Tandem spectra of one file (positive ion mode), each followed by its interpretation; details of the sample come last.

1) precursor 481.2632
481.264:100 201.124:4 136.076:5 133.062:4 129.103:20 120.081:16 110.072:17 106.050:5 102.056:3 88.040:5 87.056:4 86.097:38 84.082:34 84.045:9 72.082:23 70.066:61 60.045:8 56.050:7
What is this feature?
Low-mass fragments fit 129.103 C6H13N2O+, 120.081 C8H10N+, 110.072 C5H8N3+, 106.050 C3H8NO3+, 102.056 C4H8NO2+, 88.040 C3H6NO2+, 87.056 C3H7N2O+, 86.097 C5H12N+, 84.082 C5H10N+, 84.045 C4H6NO+, 72.082 C4H10N+, 70.066 C4H8N+, 60.045 C2H6NO+, 56.050 C3H6N+. Often a marker: 120.081 (phenylalanine immonium), 110.072 (histidine immonium), 86.097 (leucine or isoleucine immonium); isomers are possible. Elutes at 137 s.

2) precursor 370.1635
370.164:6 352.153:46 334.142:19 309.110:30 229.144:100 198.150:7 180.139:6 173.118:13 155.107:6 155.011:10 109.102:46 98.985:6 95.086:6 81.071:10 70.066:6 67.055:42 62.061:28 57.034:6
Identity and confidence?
A weak lead: LPE 9:1;O, C14H28NO8P, [M+H]+. Estimated probability 0.94. Elutes at 137 s.
Peaks:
- 57.034: C3H5O+
- 62.061: C2H8NO+
- 67.055: C5H7+
- 70.066: C4H8N+
- 81.071: C6H9+
- 95.086: C7H11+
- 98.985: H4O4P+
- 109.102: C8H13+
- 155.011: C3H8O5P+
- 155.107: C9H15O2+
- 173.118: C9H17O3+ (loss of C5H12NO5P)
- 180.139: C11H18NO+ (loss of C3H11O7P)
- 198.150: C11H20NO2+ (loss of C3H9O6P)
- 229.144: C12H21O4+ (loss of C2H8NO4P)
- 309.110: C12H22O7P+ (loss of C2H7NO)
- 334.142: C14H25NO6P+ (loss of 2 H2O)
- 352.153: C14H27NO7P+ (loss of H2O)
- 370.164: C14H29NO8P+ precursor

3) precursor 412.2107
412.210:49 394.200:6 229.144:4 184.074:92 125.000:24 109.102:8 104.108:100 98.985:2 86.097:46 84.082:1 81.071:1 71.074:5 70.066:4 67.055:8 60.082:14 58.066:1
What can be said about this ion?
A weak lead: LPC 9:1;O, C17H34NO8P, [M+H]+. Estimated probability 0.76. Elutes at 138 s.
Peaks:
- 60.082: C3H10N+
- 67.055: C5H7+
- 86.097: C5H12N+
- 104.108: C5H14NO+
- 109.102: C8H13+
- 125.000: C2H6O4P+
- 184.074: C5H15NO4P+
- 394.200: C17H33NO7P+ (loss of H2O)
- 412.210: C17H35NO8P+ precursor

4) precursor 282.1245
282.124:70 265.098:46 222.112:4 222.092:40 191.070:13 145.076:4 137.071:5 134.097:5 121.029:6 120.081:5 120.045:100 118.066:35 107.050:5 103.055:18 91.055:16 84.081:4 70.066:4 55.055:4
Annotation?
Best ion formula, uncertain: C16H16N3O2+. Estimated probability 0.59. Elutes at 138 s.
Peaks:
- 55.055: C4H7+
- 70.066: C4H8N+
- 84.081: C5H10N+ (loss of C11H6N2O2)
- 91.055: C7H7+ (loss of C9H9N3O2)
- 103.055: C8H7+ (loss of C8H9N3O2)
- 107.050: C7H7O+ (loss of C9H9N3O)
- 118.066: C8H8N+ (loss of C8H8N2O2)
- 120.045: C7H6NO+ (loss of C9H10N2O)
- 120.081: C8H10N+ (loss of C8H6N2O2)
- 121.029: C7H5O2+ (loss of C9H11N3)
- 134.097: C9H12N+ (loss of C7H4N2O2)
- 137.071: C7H9N2O+ (loss of C9H7NO)
- 191.070: C9H9N3O2+•
- 222.092: C15H12NO+ (loss of CH4N2O)
- 265.098: C16H13N2O2+ (loss of NH3)
- 282.124: C16H16N3O2+ precursor

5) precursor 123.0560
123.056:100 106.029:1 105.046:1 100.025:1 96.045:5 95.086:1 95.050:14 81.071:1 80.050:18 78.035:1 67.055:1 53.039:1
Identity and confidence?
Tentatively Nicotinamide, NC(=O)c1cccnc1 or a related isomer (C6H6N2O, [M+H]+). Estimated probability 0.67. Elutes at 138 s.
Peaks:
- 53.039: C4H5+ (loss of C2H2N2O)
- 67.055: C5H7+ (loss of CN2O)
- 80.050: C5H6N+ (loss of HNCO)
- 96.045: C5H6NO+ (loss of HCN)
- 106.029: C6H4NO+ (loss of NH3)
- 123.056: C6H7N2O+ precursor
Chance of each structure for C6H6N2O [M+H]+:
- 0.48 Nicotinamide, NC(=O)c1cccnc1
- 0.52 something else

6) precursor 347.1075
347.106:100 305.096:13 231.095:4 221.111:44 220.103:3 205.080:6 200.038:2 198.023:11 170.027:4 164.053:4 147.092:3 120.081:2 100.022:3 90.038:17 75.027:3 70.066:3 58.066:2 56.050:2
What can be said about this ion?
Low-mass fragments fit 147.092 C9H11N2+, 70.066 C4H8N+, 58.066 C3H8N+, 56.050 C3H6N+. Elutes at 138 s.

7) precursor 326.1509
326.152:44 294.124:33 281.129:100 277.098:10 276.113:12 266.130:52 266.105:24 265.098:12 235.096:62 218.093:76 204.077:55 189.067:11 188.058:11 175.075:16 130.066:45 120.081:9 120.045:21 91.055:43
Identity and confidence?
Best ion formula, uncertain: C18H20N3O3+. This scan alone may not settle the call. Estimated probability 0.71. Elutes at 140 s.
Peaks:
- 91.055: C7H7+
- 120.045: C7H6NO+
- 120.081: C8H10N+
- 130.066: C9H8N+ (loss of C9H12N2O3)
- 175.075: C9H9N3O+•
- 188.058: C10H8N2O2+•
- 189.067: C10H9N2O2+ (loss of C8H11NO)
- 204.077: C10H10N3O2+ (loss of C8H10O)
- 218.093: C11H12N3O2+ (loss of C7H8O)
- 235.096: C11H13N3O3+•
- 265.098: C16H13N2O2+ (loss of C2H7NO)
- 266.130: C16H16N3O+ (loss of C2H4O2)
- 326.152: C18H20N3O3+ precursor

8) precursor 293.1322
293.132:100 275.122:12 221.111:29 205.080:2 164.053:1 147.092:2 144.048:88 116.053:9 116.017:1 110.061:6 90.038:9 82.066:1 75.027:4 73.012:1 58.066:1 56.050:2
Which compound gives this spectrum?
Best ion formula, uncertain: C15H21N2O2S+. Estimated probability 0.64. Elutes at 141 s.
Peaks:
- 75.027: C3H7S+
- 90.038: C3H8NS+
- 110.061: C6H8NO+ (loss of C9H13NOS)
- 116.053: C5H10NS+ (loss of C10H11NO2)
- 144.048: C6H10NOS+ (loss of C9H11NO)
- 221.111: C12H17N2S+ (loss of C3H4O2)
- 293.132: C15H21N2O2S+ precursor

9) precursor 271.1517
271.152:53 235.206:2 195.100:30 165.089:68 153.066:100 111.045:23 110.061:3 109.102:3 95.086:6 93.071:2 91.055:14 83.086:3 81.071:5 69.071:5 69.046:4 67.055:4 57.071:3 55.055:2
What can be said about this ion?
Low-mass fragments fit 95.086 C7H11+, 91.055 C7H7+, 81.071 C6H9+, 69.071 C5H9+. Elutes at 142 s.

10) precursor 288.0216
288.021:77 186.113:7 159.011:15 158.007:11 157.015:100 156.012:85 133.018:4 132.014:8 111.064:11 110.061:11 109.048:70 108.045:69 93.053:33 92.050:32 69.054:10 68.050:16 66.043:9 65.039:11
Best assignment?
Composition C10H11ClN3O3S+; not identified further. Estimated probability 0.92. Elutes at 142 s.
Peaks:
- 65.039: C5H5+
- 68.050: C4H6N+
- 92.050: C6H6N+ (loss of C4H5ClN2O3S)
- 108.045: C6H6NO+ (loss of C4H5ClN2O2S)
- 110.061: C6H8NO+ (loss of C4H3ClN2O2S)
- 156.012: C6H6NO2S+ (loss of C4H5ClN2O)
- 159.011: C4H5N3O2S+•
- 288.021: C10H11ClN3O3S+ precursor

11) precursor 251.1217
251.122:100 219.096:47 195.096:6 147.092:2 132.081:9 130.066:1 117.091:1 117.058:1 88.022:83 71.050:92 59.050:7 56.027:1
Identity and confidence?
Losses from the precursor: CH4O to 219.096. Candidate ion formulas, none certain: C13H19N2OS+, score 0.75. Top candidate: [M+H]+ of C13H18N2OS. If C13H19N2OS+: fragment formulas: 219.096 C12H15N2S+, 195.096 C10H15N2S+, 132.081 C9H10N+, 88.022 C3H6NS+, 71.050 C4H7O+, 59.050 C3H7O+. Elutes at 143 s.

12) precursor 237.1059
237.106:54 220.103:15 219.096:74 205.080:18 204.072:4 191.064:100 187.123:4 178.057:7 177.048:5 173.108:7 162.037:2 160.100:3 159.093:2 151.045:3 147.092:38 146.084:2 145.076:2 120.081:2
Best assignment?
Best ion formula, uncertain: C12H17N2OS+. Another ion of the same compound would help confirm this. Estimated probability 0.76. Elutes at 143 s.
Peaks:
- 147.092: C9H11N2+ (loss of C3H6OS)
- 173.108: C11H13N2+ (loss of CH4OS)
- 177.048: C9H9N2S+ (loss of C3H8O)
- 187.123: C12H15N2+ (loss of H2OS)
- 191.064: C10H11N2S+ (loss of C2H6O)
- 205.080: C11H13N2S+ (loss of CH4O)
- 219.096: C12H15N2S+ (loss of H2O)
- 220.103: C12H16N2S+•
- 237.106: C12H17N2OS+ precursor

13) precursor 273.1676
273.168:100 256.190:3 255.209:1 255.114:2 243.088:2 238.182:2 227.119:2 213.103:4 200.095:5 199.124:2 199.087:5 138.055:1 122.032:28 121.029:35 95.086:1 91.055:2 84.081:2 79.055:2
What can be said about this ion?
Best ion formula, uncertain: C12H26NaO5+. Another ion of the same compound would help confirm this. Elutes at 144 s.

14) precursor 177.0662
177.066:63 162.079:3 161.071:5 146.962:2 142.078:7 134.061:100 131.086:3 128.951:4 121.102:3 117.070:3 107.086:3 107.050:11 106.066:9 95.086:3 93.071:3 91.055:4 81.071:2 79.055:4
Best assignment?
[M+H]+ of C9H8N2O2; best candidate, uncertain: Pemoline, NC1=NC(=O)C(c2ccccc2)O1. Estimated probability 0.53. Elutes at 145 s.
Peaks:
- 106.066: C7H8N+ (loss of C2HNO2)
- 107.050: C7H7O+ (loss of C2H2N2O)
- 134.061: C8H8NO+ (loss of HNCO)
- 177.066: C9H9N2O2+ precursor
Chance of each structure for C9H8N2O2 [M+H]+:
- 0.53 Pemoline, NC1=NC(=O)C(c2ccccc2)O1
- 0.47 something else

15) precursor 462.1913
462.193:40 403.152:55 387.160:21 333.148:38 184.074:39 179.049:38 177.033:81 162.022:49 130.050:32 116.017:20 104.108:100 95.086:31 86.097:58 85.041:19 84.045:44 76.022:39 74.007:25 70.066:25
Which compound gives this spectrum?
Low-mass fragments fit 130.050 C5H8NO3+, 104.108 C5H14NO+, 95.086 C7H11+, 86.097 C5H12N+, 85.041 C3H5N2O+, 84.045 C4H6NO+, 70.066 C4H8N+. Often a marker: 104.108 (choline), 84.045 (glutamate or glutamine fragment), 70.066 (proline immonium); isomers are possible. Candidate ion formulas, none certain: C19H32N3O8S+, score 0.11. Elutes at 146 s.

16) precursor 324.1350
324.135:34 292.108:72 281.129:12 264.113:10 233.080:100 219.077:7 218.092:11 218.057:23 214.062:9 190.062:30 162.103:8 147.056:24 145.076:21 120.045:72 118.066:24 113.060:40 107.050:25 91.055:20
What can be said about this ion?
Composition C18H18N3O3+; not identified further. This scan alone may not settle the call. Estimated probability 0.91. Elutes at 146 s.
Peaks:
- 91.055: C7H7+
- 107.050: C7H7O+
- 113.060: C6H9O2+
- 118.066: C8H8N+
- 120.045: C7H6NO+
- 145.076: C9H9N2+ (loss of C9H9NO3)
- 147.056: C8H7N2O+ (loss of C10H11NO2)
- 162.103: C9H12N3+ (loss of C9H6O3)
- 190.062: C9H8N3O2+ (loss of C9H10O)
- 214.062: C11H8N3O2+ (loss of C7H10O)
- 218.057: C10H8N3O3+ (loss of C8H10)
- 219.077: C11H11N2O3+ (loss of C7H7N)
- 233.080: C11H11N3O3+•
- 281.129: C17H17N2O2+ (loss of HNCO)
- 324.135: C18H18N3O3+ precursor

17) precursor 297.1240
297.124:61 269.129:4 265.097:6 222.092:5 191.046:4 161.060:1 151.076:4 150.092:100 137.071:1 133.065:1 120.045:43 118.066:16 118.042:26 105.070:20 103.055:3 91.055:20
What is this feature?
C17H17N2O3+; most likely C17H16N2O3 as [M+H]+. No structure assigned. Estimated probability 0.85. Elutes at 147 s.
Peaks:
- 91.055: C7H7+
- 105.070: C8H9+ (loss of C9H8N2O3)
- 118.042: C8H6O+•
- 118.066: C8H8N+ (loss of C9H9NO3)
- 120.045: C7H6NO+ (loss of C10H11NO2)
- 150.092: C9H12NO+ (loss of C8H5NO2)
- 222.092: C15H12NO+ (loss of C2H5NO2)
- 297.124: C17H17N2O3+ precursor

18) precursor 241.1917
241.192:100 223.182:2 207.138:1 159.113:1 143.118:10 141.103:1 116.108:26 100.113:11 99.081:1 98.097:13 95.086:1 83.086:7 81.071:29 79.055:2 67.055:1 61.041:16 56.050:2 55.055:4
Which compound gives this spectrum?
[M+H]+ of C13H24N2O2; best candidate, uncertain: 1-cyclohexyl-3-(4-hydroxycyclohexyl)urea, O=C(NC1CCCCC1)NC1CCC(O)CC1. Estimated probability 0.64. Elutes at 147 s.
Peaks:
- 55.055: C4H7+ (loss of C9H18N2O2)
- 56.050: C3H6N+ (loss of C10H19NO2)
- 79.055: C6H7+ (loss of C7H18N2O2)
- 81.071: C6H9+ (loss of C7H16N2O2)
- 83.086: C6H11+ (loss of C7H14N2O2)
- 98.097: C6H12N+ (loss of C7H13NO2)
- 99.081: C6H11O+ (loss of C7H14N2O)
- 100.113: C6H14N+ (loss of C7H11NO2)
- 116.108: C6H14NO+ (loss of C7H11NO)
- 143.118: C7H15N2O+ (loss of C6H10O)
- 159.113: C7H15N2O2+ (loss of C6H10)
- 223.182: C13H23N2O+ (loss of H2O)
- 241.192: C13H25N2O2+ precursor
Chance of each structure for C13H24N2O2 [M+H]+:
- 0.64 1-cyclohexyl-3-(4-hydroxycyclohexyl)urea, O=C(NC1CCCCC1)NC1CCC(O)CC1
- 0.36 something else

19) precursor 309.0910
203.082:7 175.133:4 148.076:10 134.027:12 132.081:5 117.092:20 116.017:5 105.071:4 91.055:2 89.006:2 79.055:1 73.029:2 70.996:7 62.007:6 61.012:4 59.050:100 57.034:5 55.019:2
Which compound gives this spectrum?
Low-mass fragments fit 132.081 C9H10N+, 117.092 C6H13O2+, 59.050 C3H7O+, 57.034 C3H5O+. Candidate ion formulas, none certain: C14H17N2O4S+, score 0.24. Elutes at 147 s.

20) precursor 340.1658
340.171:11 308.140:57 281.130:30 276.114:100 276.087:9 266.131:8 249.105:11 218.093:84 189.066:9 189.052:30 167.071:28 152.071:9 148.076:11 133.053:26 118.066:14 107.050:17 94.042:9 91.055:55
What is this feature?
Best ion formula, uncertain: C19H22N3O3+. Estimated probability 0.69. Elutes at 148 s.
Peaks:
- 91.055: C7H7+
- 107.050: C7H7O+
- 118.066: C8H8N+
- 133.053: C8H7NO+•
- 148.076: C9H10NO+ (loss of C10H12N2O2)
- 152.071: C8H10NO2+ (loss of C11H12N2O)
- 167.071: C9H11O3+ (loss of C10H11N3)
- 189.066: C10H9N2O2+ (loss of C9H13NO)
- 266.131: C16H16N3O+ (loss of C3H6O2)
- 276.114: C17H14N3O+ (loss of C2H8O2)
- 281.130: C17H17N2O2+ (loss of C2H5NO)
- 340.171: C19H22N3O3+ precursor

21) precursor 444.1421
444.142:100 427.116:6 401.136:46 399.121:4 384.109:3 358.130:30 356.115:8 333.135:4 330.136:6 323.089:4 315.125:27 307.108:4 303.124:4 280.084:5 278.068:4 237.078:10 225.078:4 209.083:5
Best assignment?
Likely metal adduct ion. Estimated probability 0.58. Elutes at 148 s.

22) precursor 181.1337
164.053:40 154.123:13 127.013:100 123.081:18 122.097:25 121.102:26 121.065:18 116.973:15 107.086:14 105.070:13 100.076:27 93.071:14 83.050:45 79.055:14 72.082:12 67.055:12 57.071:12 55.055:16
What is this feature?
C10H17N2O+; most likely C10H16N2O as [M+H]+. No structure assigned. Estimated probability 0.89. Elutes at 150 s.
Peaks:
- 55.055: C4H7+ (loss of C6H10N2O)
- 57.071: C4H9+ (loss of C6H8N2O)
- 67.055: C5H7+ (loss of C5H10N2O)
- 72.082: C4H10N+ (loss of C6H7NO)
- 79.055: C6H7+ (loss of C4H10N2O)
- 83.050: C5H7O+ (loss of C5H10N2)
- 93.071: C7H9+ (loss of C3H8N2O)
- 100.076: C5H10NO+ (loss of C5H7N)
- 105.070: C8H9+ (loss of C2H8N2O)
- 107.086: C8H11+ (loss of C2H6N2O)
- 121.065: C8H9O+ (loss of C2H8N2)
- 121.102: C9H13+ (loss of CH4N2O)
- 122.097: C8H12N+ (loss of C2H5NO)
- 123.081: C8H11O+ (loss of C2H6N2)
- 154.123: C9H16NO+ (loss of HCN)

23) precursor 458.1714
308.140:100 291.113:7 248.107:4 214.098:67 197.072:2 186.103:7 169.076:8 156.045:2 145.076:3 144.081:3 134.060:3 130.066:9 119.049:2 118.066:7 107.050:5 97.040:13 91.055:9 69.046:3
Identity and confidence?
Best ion formula, uncertain: C26H24N3O5+. Elutes at 150 s.

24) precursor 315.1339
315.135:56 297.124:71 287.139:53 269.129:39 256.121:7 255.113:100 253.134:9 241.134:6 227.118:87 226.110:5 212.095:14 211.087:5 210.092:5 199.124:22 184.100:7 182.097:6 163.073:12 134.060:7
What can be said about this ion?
Composition C17H19N2O4+; not identified further. Elutes at 150 s.

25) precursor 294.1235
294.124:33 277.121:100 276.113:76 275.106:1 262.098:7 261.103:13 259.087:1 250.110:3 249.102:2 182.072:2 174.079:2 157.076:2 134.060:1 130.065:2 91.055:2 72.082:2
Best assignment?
C17H16N3O2+; most likely C17H15N3O2 as [M+H]+. No structure assigned. Elutes at 153 s.

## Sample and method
Sample origin: Mus musculus
MS platform: Q Exactive Plus
Run details: extract: methanol-water then dichloromethane-methanol; treatment: uninfected control; health: healthy; method: C8 reverse phase, positive polarity, ddMS2, Q Exactive Plus; latitude and longitude as deposited: 35.19 N, 97.44 W; material: lung tissue
Project: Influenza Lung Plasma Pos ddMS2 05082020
